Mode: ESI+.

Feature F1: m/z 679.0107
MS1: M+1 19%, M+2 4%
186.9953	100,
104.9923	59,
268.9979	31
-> Likely salt cluster ion: C16H24O16Na9+. tR 960 s.

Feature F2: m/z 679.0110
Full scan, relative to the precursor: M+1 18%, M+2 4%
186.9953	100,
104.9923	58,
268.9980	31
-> Likely salt cluster ion: C16H24O16Na9+. tR 967 s.

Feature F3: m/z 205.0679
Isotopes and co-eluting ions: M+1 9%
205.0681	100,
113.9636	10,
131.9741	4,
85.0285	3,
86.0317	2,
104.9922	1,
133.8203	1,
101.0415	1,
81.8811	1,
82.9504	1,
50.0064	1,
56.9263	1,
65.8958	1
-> Ion formula probably C6H14NaO6+. A better scan would help confirm this. tR 954 s.

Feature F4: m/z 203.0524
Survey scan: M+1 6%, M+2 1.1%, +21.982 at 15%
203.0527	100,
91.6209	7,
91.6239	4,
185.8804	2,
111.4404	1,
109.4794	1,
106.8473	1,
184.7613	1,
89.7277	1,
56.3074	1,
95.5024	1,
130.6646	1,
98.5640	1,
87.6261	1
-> Ion formula probably C6H12NaO6+. A better scan would help confirm this. tR 966 s.

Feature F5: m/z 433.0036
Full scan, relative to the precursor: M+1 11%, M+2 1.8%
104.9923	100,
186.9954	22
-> Likely salt cluster ion: C10H15O10Na6+. tR 955 s.

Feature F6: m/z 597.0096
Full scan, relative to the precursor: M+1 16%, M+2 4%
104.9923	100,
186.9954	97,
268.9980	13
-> Likely salt cluster ion: C14H21O14Na8+. tR 957 s.

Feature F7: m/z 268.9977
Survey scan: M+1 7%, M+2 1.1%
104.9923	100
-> Likely salt cluster ion: C6H9O6Na4+. A better scan would help confirm this. tR 955 s.

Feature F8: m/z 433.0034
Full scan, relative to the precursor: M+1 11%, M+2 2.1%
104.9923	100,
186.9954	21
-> Likely salt cluster ion: C10H15O10Na6+. tR 962 s.

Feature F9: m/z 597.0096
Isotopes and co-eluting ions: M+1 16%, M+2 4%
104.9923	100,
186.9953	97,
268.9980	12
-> Likely salt cluster ion: C14H21O14Na8+. tR 964 s.

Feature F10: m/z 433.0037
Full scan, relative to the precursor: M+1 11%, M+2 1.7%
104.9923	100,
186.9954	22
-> Likely salt cluster ion: C10H15O10Na6+. tR 969 s.

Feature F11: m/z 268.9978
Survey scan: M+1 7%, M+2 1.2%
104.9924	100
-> Likely salt cluster ion: C6H9O6Na4+. A better scan would help confirm this. tR 968 s.

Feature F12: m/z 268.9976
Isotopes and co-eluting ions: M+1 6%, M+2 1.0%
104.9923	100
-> Likely salt cluster ion: C6H9O6Na4+. A better scan would help confirm this. tR 962 s.

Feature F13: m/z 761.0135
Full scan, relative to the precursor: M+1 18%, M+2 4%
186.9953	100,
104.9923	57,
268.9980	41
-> Likely salt cluster ion: C18H27O18Na10+. tR 967 s.

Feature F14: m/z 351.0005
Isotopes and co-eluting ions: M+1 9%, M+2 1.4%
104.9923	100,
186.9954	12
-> Likely salt cluster ion: C8H12O8Na5+. tR 964 s.

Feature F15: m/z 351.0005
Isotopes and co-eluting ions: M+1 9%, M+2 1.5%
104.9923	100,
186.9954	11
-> Likely salt cluster ion: C8H12O8Na5+. tR 957 s.

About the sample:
Source: Mus musculus
MS platform: Thermo Exactive Plus Orbitrap
This injection: treatment: LPS; method: HILIC, positive mode; material: bone marrow-derived macrophages; time: 9 h; genotype: wild type; chromatography: HILIC; XBridge BEH Amide (150 x 2.1mm, 2.5um)
Title: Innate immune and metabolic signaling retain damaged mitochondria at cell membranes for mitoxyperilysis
